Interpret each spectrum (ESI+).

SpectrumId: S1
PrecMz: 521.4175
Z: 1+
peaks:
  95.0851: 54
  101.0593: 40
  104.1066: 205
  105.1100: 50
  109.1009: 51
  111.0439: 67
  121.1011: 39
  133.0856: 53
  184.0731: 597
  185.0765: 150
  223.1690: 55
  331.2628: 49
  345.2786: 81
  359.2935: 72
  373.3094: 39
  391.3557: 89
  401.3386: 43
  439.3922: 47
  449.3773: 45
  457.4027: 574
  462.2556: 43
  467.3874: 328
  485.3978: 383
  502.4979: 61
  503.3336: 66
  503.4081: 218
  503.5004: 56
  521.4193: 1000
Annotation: Neutral losses: H2O to 503.4081, 2 H2O to 485.3978, 3 H2O to 467.3874, CH2O2 + H2O to 457.4027. Small ions: 133.0856 C6H13O3+, 121.1011 C9H13+, 111.0439 C6H7O2+, 109.1009 C8H13+, 104.1066 C5H14NO+, 101.0593 C5H9O2+, 95.0851 C7H11+. Possible markers: 104.1066 (choline). It comes off at 432 s.

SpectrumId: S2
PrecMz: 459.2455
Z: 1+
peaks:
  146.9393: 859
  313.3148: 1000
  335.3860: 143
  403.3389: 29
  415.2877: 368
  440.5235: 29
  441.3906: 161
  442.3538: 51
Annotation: Ion formula probably C21H41NaO7P+. A better scan would help confirm this. It comes off at 444 s.

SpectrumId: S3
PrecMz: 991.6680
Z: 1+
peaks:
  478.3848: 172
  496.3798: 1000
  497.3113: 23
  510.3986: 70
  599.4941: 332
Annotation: Ion formula C48H101N2O14P2+; adduct and structure open. A better scan would help confirm this. It comes off at 449 s.

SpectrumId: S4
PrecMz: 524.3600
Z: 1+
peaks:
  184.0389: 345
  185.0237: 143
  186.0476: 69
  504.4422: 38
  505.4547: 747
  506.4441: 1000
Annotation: Ion formula probably C26H53NO7P+. What was isolated is the M+2 isotope of that ion. It comes off at 458 s.

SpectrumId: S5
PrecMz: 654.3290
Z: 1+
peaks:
  92.8657: 21
  161.9410: 27
  173.1499: 28
  284.2614: 27
  287.8241: 25
  314.0748: 24
  337.0217: 42  # C11H15O8P2+
  338.3362: 22
  369.1849: 41
  393.0840: 79  # C15H23O8P2+
  401.4138: 24
  410.0268: 26
  450.9696: 22
  469.1275: 27
  525.1765: 337
  581.2413: 1000  # C29H43O8P2+ loss of C4H11N
  598.2632: 37
  637.3046: 388  # C33H51O8P2+ loss of NH3
Annotation: Ion formula probably C33H54NO8P2+. It comes off at 462 s.
Structure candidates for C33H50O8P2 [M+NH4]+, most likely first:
  CC(C)(C)c1ccc(OP2(=O)OCC3(CO2)COP(=O)(Oc2ccc(C(C)(C)C)cc2C(C)(C)C)OC3)c(C(C)(C)C)c1 33%
  not listed 67%

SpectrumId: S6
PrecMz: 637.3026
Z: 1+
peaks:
  337.0231: 66  # C11H15O8P2+
  393.0858: 161  # C15H23O8P2+
  469.1168: 43  # C21H27O8P2+
  525.1794: 377  # C25H35O8P2+
  581.2417: 1000  # C29H43O8P2+ loss of C4H8
  637.3047: 134  # C33H51O8P2+ precursor
Annotation: Ion formula probably C33H51O8P2+. Another ion of the same compound would help confirm this. It comes off at 468 s.

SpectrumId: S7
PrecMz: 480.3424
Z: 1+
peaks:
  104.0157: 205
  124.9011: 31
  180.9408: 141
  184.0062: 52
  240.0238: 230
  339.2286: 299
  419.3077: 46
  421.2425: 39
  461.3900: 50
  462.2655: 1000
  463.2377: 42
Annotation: Ion formula C24H51NO6P+; adduct and structure open. A better scan would help confirm this. Much of the strong signal is not assigned to this ion. It comes off at 481 s.

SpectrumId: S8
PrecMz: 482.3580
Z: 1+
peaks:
  104.1066: 1000  # C5H14NO+
  124.9995: 43  # C2H6O4P+
  184.0730: 234  # C5H15NO4P+
  482.3591: 683  # C24H53NO6P+ precursor
Annotation: Likely the lipid LPC O-16:0 (C24H52NO6P, [M+H]+). It comes off at 485 s.

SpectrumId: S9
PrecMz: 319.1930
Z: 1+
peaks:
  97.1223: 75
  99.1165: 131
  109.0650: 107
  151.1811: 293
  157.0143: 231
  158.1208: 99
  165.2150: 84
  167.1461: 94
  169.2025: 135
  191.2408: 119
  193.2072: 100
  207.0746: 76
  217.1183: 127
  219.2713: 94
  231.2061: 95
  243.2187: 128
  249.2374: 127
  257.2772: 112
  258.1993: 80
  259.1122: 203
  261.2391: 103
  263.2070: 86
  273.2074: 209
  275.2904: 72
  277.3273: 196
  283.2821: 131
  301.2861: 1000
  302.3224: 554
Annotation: Ion formula probably C15H28NO6+. What was isolated is the M+1 isotope of that ion. It comes off at 491 s.

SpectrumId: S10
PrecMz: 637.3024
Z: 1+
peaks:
  337.0230: 66  # C11H15O8P2+
  393.0856: 168  # C15H23O8P2+
  469.1162: 39
  525.1790: 370  # C25H35O8P2+
  581.2413: 1000  # C29H43O8P2+ loss of C4H8
  637.3045: 215  # C33H51O8P2+ precursor
Annotation: Ion formula probably C33H51O8P2+. Another ion of the same compound would help confirm this. It comes off at 491 s.

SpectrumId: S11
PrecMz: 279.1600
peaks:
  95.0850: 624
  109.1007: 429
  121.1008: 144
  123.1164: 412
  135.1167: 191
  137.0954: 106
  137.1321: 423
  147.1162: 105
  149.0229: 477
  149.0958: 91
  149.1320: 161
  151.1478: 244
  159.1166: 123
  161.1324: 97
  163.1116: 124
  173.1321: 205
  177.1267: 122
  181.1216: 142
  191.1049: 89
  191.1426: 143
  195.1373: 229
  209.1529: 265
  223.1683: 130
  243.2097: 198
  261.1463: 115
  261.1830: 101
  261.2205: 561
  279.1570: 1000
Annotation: Small ions: 173.1321 C13H17+, 163.1116 C11H15O+, 161.1324 C12H17+, 159.1166 C12H15+, 151.1478 C11H19+, 149.1320 C11H17+, 149.0958 C10H13O+, 147.1162 C11H15+, 137.1321 C10H17+, 137.0954 C9H13O+, 135.1167 C10H15+, 123.1164 C9H15+, 121.1008 C9H13+, 109.1007 C8H13+, 95.0850 C7H11+. It comes off at 495 s.

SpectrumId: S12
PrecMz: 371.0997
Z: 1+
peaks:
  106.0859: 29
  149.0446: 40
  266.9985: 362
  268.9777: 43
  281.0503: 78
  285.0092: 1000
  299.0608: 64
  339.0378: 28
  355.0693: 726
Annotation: Reads as siloxane background ion. A better scan would help confirm this. It comes off at 506 s.

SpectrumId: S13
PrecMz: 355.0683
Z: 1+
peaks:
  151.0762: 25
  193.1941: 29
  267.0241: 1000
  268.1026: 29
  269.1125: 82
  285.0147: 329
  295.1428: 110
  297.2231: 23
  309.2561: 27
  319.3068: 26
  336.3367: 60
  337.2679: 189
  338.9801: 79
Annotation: Reads as siloxane background ion. A better scan would help confirm this. It comes off at 517 s.

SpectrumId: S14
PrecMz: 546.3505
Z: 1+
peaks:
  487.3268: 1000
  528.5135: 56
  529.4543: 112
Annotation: Ion formula C26H54NNaO7P+; adduct and structure open. A better scan would help confirm this. Much of the strong signal is not assigned to this ion. It comes off at 522 s.

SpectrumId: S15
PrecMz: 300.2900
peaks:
  95.0852: 41  # C7H11+
  97.1008: 14
  109.1009: 32  # C8H13+
  123.1167: 22  # C9H15+
  137.1324: 13
  221.2261: 10
  239.2366: 66  # C16H31O+ loss of C2H7NO
  282.2790: 122  # C18H36NO+ loss of H2O
  283.2628: 501  # C18H35O2+ loss of NH3
  284.2662: 31
  300.2888: 1000  # C18H38NO2+ precursor
Annotation: C18H38NO2+; most likely C18H37NO2 as [M+H]+. No structure assigned. It comes off at 523 s.
Structure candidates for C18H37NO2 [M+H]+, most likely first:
  Palmitoylethanolamide, CCCCCCCCCCCCCCCC(=O)NCCO 19%
  not listed 81%

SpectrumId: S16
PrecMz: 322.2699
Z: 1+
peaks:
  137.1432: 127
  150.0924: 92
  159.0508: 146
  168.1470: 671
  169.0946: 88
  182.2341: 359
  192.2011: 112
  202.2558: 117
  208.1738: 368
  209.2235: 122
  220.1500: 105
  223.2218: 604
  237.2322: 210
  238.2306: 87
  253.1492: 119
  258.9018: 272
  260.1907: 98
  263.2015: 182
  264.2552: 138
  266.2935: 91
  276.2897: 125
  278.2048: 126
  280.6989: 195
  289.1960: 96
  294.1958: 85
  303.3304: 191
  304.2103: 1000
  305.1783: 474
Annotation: Ion formula probably C18H37NNaO2+. Another ion of the same compound would help confirm this. Much of the strong signal is not assigned to this ion. It comes off at 527 s.

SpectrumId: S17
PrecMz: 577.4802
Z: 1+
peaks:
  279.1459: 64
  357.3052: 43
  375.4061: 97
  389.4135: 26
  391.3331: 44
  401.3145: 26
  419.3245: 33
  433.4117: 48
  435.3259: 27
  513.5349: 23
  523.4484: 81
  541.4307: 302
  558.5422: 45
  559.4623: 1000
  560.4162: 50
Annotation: Ion formula C36H65O5+; adduct and structure open. A better scan would help confirm this. It comes off at 530 s.

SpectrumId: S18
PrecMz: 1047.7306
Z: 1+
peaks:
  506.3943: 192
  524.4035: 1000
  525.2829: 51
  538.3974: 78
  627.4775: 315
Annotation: Ion formula C52H109N2O14P2+; adduct and structure open. Another ion of the same compound would help confirm this. Much of the strong signal is not assigned to this ion. It comes off at 536 s.

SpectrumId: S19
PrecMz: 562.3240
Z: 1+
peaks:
  449.4098: 22
  503.2531: 1000  # C23H45KO7P+ loss of C3H9N
  506.2575: 55
  525.4456: 35
  543.4722: 115
  544.4368: 64
Annotation: A weak lead: LPC 18:0, C26H54NO7P, [M+K]+. A better scan would help confirm this. It comes off at 542 s.

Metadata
Organism or sample type: Homo sapiens
Mass spectrometer: LTQ Velos ETD
Clinical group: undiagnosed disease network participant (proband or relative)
Method: LC-MS/MS lipidomics positive mode
Material: blood plasma
Data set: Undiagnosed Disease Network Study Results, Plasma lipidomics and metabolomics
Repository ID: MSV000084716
